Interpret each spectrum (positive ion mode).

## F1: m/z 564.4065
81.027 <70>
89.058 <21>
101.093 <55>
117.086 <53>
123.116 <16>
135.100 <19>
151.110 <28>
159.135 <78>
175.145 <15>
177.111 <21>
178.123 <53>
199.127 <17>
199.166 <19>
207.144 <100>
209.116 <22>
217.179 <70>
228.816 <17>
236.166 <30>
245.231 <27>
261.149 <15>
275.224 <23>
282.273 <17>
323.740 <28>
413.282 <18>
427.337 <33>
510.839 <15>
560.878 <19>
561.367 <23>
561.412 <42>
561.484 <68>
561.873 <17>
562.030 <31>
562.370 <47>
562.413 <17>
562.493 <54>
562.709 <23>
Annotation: By mass alone: 135.100 C6H15O3+, 89.058 C4H9O2+. Possible markers: 89.058 (polyethylene glycol unit). Formula: undetermined. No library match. RT 353 s.

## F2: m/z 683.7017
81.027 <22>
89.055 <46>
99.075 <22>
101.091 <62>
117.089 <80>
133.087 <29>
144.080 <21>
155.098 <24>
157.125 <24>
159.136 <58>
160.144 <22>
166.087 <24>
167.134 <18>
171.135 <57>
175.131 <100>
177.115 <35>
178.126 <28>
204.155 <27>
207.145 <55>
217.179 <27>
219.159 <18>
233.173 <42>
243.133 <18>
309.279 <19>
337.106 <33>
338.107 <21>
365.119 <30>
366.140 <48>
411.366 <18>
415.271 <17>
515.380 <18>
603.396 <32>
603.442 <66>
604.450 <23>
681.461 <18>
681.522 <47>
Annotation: By mass alone: 160.144 C7H18N3O+, 144.080 C10H10N+. Formula: undetermined. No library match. RT 367 s.

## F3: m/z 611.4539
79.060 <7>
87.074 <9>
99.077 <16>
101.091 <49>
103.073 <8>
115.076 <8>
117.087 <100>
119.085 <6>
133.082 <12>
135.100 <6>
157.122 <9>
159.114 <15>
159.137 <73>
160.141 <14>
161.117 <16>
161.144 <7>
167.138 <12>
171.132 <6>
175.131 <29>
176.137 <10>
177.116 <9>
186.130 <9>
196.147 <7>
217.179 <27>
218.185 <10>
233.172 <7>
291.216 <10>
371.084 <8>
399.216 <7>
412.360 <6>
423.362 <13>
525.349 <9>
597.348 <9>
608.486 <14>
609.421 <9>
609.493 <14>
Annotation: By mass alone: 135.100 C6H15O3+, 115.076 C6H11O2+. Formula: undetermined. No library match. RT 369 s.

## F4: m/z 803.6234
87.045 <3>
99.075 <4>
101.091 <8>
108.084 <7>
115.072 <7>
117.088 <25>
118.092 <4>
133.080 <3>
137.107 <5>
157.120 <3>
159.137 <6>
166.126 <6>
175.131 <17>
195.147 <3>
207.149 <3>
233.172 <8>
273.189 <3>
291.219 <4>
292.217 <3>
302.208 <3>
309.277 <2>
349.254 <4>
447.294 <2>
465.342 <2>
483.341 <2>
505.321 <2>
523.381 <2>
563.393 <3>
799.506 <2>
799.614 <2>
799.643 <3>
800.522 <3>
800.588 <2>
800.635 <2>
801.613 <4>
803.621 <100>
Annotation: Tentative composition C44H88N2O8P+. This ion alone may not settle the call. RT 391 s.

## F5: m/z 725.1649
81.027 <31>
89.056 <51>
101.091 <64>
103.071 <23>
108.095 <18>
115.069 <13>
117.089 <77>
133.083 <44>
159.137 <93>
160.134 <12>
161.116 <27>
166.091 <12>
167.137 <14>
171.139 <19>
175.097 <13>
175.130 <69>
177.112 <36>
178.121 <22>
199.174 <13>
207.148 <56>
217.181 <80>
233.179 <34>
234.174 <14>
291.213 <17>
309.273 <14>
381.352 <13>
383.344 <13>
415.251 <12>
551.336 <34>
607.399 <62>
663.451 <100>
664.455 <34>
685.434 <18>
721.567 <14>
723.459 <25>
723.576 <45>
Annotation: By mass alone: 171.139 C10H19O2+, 160.134 C8H18NO2+. Formula: undetermined. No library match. RT 391 s.

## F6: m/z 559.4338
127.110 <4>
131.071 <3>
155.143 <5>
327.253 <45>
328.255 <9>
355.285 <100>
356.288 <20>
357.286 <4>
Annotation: Tentative composition C31H60NO7+. RT 399 s.

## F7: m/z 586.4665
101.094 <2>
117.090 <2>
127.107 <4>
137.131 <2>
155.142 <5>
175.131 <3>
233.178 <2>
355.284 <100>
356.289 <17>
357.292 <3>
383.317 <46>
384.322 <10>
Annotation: Tentative composition C33H64NO7+. RT 423 s.
Fragment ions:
  m/z 155.142 C10H19O+
  m/z 355.284 C21H39O4+
  m/z 383.317 C23H43O4+

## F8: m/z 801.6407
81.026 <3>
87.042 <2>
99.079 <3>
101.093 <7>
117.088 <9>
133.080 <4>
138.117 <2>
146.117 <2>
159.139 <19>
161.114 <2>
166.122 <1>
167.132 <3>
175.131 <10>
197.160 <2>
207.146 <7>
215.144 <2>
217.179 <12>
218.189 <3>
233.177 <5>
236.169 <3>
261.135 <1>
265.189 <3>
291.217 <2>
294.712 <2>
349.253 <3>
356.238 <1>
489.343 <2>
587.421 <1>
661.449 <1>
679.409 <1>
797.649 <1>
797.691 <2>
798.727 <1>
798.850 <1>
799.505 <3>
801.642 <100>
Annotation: By mass alone: 159.139 C9H19O2+, 87.042 C4H7O2+. Formula: undetermined. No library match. RT 436 s.

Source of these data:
Source: Homo sapiens
Instrument: maXis
Clinical group: healthy
Material: skin
Dataset: DrugMetabolism
